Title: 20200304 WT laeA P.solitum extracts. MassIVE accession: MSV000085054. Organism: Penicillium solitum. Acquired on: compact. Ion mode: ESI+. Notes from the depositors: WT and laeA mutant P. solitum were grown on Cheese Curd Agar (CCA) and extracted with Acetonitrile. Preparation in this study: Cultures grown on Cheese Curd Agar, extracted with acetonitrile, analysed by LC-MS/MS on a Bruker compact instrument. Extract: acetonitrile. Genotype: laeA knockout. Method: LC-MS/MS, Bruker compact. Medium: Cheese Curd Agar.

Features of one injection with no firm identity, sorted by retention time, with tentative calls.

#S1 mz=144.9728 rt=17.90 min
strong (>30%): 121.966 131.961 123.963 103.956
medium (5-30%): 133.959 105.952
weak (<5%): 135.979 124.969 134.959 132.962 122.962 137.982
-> Likely inorganic or metal-containing ion.

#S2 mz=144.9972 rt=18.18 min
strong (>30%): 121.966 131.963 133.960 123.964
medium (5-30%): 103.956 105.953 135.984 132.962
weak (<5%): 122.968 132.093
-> Likely inorganic or metal-containing ion.

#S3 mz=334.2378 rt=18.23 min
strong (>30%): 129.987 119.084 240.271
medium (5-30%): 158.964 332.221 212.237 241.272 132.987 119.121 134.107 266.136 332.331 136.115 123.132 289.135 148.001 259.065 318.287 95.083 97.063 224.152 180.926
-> Ion formula probably C20H32NO3+. Some main peaks are unassigned, so the spectrum may be mixed.

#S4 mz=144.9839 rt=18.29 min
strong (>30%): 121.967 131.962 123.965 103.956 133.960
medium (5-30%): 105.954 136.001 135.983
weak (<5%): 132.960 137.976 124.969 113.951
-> Likely inorganic or metal-containing ion.

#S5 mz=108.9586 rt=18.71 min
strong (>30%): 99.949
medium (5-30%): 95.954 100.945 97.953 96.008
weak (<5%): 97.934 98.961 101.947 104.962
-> Likely inorganic or metal-containing ion.

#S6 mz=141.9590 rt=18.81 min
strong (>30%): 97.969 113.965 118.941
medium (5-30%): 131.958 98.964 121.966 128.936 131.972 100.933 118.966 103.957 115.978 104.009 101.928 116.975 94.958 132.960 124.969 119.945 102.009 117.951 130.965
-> Likely inorganic or metal-containing ion. A better scan would help confirm this.

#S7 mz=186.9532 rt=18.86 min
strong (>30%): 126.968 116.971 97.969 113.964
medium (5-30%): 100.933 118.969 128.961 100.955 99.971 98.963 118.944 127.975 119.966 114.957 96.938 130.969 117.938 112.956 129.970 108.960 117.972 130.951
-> Likely inorganic or metal-containing ion. A better scan would help confirm this.

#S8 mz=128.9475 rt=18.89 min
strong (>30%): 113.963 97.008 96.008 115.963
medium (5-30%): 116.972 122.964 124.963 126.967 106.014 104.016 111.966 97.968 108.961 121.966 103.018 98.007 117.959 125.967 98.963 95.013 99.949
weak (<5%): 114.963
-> Likely inorganic or metal-containing ion.

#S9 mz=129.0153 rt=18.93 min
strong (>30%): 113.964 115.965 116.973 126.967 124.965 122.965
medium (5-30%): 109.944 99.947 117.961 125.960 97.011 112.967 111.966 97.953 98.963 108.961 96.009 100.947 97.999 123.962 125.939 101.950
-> Likely inorganic or metal-containing ion.

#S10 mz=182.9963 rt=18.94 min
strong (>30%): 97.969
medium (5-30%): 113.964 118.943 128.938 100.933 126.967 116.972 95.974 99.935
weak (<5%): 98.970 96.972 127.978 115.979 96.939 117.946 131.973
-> Likely inorganic or metal-containing ion.

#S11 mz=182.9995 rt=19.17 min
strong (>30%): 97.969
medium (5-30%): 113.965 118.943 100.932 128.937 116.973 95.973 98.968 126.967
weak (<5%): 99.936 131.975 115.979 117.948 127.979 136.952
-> Likely inorganic or metal-containing ion.

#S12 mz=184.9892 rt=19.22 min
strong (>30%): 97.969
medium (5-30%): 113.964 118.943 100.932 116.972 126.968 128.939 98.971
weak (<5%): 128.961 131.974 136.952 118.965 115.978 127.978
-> Likely inorganic or metal-containing ion.

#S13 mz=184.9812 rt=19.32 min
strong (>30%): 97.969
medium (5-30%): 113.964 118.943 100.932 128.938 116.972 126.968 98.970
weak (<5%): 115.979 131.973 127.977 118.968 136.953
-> Likely inorganic or metal-containing ion.

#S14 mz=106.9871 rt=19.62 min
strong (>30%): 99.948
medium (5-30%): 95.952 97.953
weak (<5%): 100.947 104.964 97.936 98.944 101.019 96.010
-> Likely inorganic or metal-containing ion.

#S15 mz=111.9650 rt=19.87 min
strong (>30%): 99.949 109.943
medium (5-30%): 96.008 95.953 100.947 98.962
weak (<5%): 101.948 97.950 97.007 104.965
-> Likely inorganic or metal-containing ion.

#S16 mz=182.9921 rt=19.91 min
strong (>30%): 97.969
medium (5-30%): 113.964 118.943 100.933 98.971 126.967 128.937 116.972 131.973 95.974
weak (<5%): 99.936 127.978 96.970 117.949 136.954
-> Likely inorganic or metal-containing ion.

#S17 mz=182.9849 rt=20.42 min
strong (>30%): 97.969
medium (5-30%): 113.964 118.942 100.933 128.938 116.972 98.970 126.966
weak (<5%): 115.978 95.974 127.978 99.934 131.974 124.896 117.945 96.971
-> Likely inorganic or metal-containing ion.
